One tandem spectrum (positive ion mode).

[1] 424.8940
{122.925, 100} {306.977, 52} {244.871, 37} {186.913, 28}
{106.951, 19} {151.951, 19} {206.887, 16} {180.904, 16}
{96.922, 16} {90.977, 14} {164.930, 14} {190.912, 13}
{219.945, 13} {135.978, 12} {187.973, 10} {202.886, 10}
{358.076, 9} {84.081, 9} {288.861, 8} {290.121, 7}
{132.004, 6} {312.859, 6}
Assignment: Reads as inorganic or metal-containing ion. Eluted at 0.2 min.

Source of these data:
Organism or sample type: Escherichia coli
Mass spectrometer: Q Exactive
Preparation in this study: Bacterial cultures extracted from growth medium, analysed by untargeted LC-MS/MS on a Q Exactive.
Sample metadata: strain: G000008865 | Escherichia coli Nissle 1917; material: bacterial culture; treatment: bile acids added; time: 72 h
Dataset: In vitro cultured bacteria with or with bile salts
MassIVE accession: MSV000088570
